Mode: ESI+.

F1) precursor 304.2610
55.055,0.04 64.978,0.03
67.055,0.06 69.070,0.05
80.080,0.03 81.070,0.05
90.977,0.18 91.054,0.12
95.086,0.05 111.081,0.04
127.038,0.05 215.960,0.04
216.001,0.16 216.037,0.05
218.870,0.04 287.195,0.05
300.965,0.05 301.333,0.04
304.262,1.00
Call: Composition C18H35NNaO+; not identified further. This ion alone may not settle the call. Observed at 7.6 min. Energy setting: 40.

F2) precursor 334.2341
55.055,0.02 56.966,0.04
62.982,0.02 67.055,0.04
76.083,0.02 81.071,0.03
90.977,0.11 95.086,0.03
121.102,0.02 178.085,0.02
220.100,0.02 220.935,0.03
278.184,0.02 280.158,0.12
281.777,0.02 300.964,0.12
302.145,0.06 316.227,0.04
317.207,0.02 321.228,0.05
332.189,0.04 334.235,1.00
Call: By mass alone: 121.102 C9H13+, 95.086 C7H11+, 81.071 C6H9+, 67.055 C5H7+, 55.055 C4H7+. The spectrum may be mixed. Observed at 7.6 min. Energy setting: 40.

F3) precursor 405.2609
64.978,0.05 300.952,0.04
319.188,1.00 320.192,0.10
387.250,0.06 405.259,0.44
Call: Likely formula C22H38O5 ([M+Na]+, ion C22H38NaO5+). Estimated probability 0.82. Observed at 7.6 min. Energy setting: 40.
Peak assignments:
  405.259 C22H38NaO5+ precursor
  319.188 C17H28NaO4+ (C5H10O lost)

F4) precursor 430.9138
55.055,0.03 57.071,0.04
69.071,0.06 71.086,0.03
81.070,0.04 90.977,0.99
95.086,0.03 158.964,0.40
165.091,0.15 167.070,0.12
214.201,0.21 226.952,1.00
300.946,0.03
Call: Likely inorganic or metal-containing ion. Estimated probability 0.80. Observed at 7.6 min. Energy setting: 40.

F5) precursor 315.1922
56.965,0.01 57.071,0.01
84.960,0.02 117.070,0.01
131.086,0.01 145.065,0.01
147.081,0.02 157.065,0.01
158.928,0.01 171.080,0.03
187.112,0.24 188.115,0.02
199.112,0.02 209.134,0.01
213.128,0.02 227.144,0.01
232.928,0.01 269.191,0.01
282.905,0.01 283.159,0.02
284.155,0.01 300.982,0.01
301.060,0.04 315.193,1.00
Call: By mass alone: 131.086 C10H11+. Observed at 7.6 min. Energy setting: 40.

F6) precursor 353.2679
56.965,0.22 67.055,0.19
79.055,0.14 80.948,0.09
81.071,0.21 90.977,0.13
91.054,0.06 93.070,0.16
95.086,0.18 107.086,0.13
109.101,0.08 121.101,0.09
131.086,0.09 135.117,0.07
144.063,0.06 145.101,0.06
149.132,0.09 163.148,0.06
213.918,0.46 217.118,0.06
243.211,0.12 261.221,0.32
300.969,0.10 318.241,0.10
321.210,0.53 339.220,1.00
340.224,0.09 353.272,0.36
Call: Best ion formula, uncertain: C21H37O4+. Observed at 7.6 min. Energy setting: 40.

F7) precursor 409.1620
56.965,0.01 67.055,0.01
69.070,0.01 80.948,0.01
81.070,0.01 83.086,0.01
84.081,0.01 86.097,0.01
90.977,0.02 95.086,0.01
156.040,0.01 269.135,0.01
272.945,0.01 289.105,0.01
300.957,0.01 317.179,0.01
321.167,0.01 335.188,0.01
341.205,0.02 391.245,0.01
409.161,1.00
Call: By mass alone: 95.086 C7H11+, 86.097 C5H12N+, 84.081 C5H10N+, 83.086 C6H11+, 81.070 C6H9+, 69.070 C5H9+, 67.055 C5H7+. Commonly read as 86.097 (leucine or isoleucine immonium), 84.081 (lysine or pipecolate immonium), though other structures fit. Observed at 7.6 min. Energy setting: 40.

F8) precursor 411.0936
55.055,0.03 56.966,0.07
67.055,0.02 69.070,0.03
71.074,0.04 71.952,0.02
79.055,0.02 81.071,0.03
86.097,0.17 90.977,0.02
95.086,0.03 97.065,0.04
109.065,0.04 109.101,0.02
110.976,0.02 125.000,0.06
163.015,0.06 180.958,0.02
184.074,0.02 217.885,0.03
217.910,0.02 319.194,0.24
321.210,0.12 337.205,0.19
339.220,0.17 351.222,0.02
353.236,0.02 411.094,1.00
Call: By mass alone: 109.101 C8H13+, 109.065 C7H9O+, 97.065 C6H9O+, 95.086 C7H11+, 86.097 C5H12N+, 81.071 C6H9+, 79.055 C6H7+, 69.070 C5H9+, 67.055 C5H7+, 55.055 C4H7+. The spectrum may be mixed. Observed at 7.6 min. Energy setting: 40.

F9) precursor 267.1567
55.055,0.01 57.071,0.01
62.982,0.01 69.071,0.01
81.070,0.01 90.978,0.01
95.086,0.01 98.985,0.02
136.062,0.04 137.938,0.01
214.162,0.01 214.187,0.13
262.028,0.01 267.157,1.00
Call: By mass alone: 136.062 C5H6N5+, 95.086 C7H11+, 81.070 C6H9+. Commonly read as 136.062 (protonated adenine), though other structures fit. Observed at 7.6 min. Energy setting: 40.

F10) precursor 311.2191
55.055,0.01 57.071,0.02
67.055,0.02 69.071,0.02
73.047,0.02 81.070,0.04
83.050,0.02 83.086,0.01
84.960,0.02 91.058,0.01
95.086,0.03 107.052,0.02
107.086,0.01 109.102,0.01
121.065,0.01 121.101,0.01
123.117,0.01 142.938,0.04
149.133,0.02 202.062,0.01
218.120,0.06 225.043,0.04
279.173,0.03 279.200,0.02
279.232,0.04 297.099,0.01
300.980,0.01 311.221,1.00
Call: Best ion formula, uncertain: C16H32NaO4+. Observed at 7.6 min. Energy setting: 40.

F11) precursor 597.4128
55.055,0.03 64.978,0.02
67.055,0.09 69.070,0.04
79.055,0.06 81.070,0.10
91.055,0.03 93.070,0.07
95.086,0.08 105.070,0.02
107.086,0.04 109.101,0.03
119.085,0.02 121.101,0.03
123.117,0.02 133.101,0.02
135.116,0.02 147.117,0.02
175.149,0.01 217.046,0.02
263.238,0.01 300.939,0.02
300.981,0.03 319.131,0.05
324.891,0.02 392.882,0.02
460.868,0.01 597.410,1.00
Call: Formula candidates: C32H57N2O8+ (score 0.10, explains 85%). By mass alone: 147.117 C11H15+, 133.101 C10H13+, 123.117 C9H15+, 121.101 C9H13+, 119.085 C9H11+, 109.101 C8H13+, 107.086 C8H11+, 105.070 C8H9+, 95.086 C7H11+, 93.070 C7H9+, 91.055 C7H7+, 81.070 C6H9+, 79.055 C6H7+, 69.070 C5H9+, 67.055 C5H7+, 55.055 C4H7+. Commonly read as 91.055 (benzyl or tropylium), though other structures fit. Observed at 7.6 min. Energy setting: 40.

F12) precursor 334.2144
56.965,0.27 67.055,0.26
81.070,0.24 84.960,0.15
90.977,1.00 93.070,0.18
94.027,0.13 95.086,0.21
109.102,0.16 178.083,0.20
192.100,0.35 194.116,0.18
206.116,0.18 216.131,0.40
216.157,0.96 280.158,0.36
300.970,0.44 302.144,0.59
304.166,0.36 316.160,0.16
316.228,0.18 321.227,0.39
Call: By mass alone: 109.102 C8H13+, 95.086 C7H11+, 93.070 C7H9+, 81.070 C6H9+, 67.055 C5H7+. Observed at 7.6 min. Energy setting: 40.

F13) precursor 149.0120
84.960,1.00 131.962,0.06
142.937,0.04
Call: Probably not a sample metabolite as such: calcium adduct ion, CaC3H9O4+. This scan alone may not settle the call. Estimated probability 0.94. Observed at 7.6 min. Energy setting: 40.

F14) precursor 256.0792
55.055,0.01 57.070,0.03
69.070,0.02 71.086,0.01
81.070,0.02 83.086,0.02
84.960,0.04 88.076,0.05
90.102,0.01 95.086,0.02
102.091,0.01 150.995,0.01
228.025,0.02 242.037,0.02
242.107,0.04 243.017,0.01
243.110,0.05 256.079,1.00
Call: By mass alone: 102.091 C5H12NO+, 90.102 C3H12N3+, 88.076 C4H10NO+, 71.086 C5H11+, 69.070 C5H9+, 57.070 C4H9+, 55.055 C4H7+. Observed at 7.6 min. Energy setting: 40.

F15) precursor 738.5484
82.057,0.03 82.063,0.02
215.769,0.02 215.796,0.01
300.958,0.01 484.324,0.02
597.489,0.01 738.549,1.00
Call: Best ion formula, uncertain: C40H77NNaO9+. This scan alone may not settle the call. Observed at 7.6 min. Energy setting: 40.

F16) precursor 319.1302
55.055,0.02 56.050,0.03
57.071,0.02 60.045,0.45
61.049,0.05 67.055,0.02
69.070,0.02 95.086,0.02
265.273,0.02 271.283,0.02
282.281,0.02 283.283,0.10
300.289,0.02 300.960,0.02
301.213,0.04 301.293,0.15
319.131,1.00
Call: Composition C19H20NaO3+; not identified further. This ion alone may not settle the call. The spectrum may be mixed. Observed at 7.6 min. Energy setting: 40.

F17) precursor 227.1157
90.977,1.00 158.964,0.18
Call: Best ion formula, uncertain: C12H16N2NaO+. This ion alone may not settle the call. Much of the strong signal is not assigned to this ion. The spectrum may be mixed. Observed at 7.6 min. Energy setting: 40.

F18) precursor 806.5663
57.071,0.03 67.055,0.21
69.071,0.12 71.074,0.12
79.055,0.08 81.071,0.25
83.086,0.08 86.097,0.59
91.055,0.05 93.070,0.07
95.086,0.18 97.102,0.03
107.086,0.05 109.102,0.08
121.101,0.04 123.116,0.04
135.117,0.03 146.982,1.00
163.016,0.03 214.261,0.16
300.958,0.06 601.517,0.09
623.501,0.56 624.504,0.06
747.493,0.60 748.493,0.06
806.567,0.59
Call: Best ion formula, uncertain: C44H82NNaO8P+. Likely class: Glycerophospholipids. Estimated probability 0.88. Observed at 7.6 min. Energy setting: 40.
Peak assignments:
  806.567 C44H82NNaO8P+ precursor
  748.493 C40H72NNaO8P+ (C4H10 lost)
  747.493 C41H73NaO8P+ (C3H9N lost)
  601.517 C37H70NaO4+
  146.982 C2H5NaO4P+
  123.116 C9H15+
  109.102 C8H13+
  107.086 C8H11+
  95.086 C7H11+
  93.070 C7H9+
  91.055 C7H7+
  86.097 C5H12N+
  83.086 C6H11+
  81.071 C6H9+
  79.055 C6H7+
  69.071 C5H9+
  67.055 C5H7+

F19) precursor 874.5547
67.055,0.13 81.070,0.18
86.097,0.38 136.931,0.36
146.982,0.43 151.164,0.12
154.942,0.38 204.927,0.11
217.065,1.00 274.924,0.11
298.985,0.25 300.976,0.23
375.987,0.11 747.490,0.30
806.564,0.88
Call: By mass alone: 86.097 C5H12N+, 81.070 C6H9+. Commonly read as 86.097 (leucine or isoleucine immonium), though other structures fit. Observed at 7.6 min. Energy setting: 40.

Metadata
Species: Triticum aestivum
MS platform: Thermo Q Exactive HF-X Orbitrap
Strain: Zhoumai 22
Material: grain
Extract: 80% methanol
Method: positive polarity, C18
This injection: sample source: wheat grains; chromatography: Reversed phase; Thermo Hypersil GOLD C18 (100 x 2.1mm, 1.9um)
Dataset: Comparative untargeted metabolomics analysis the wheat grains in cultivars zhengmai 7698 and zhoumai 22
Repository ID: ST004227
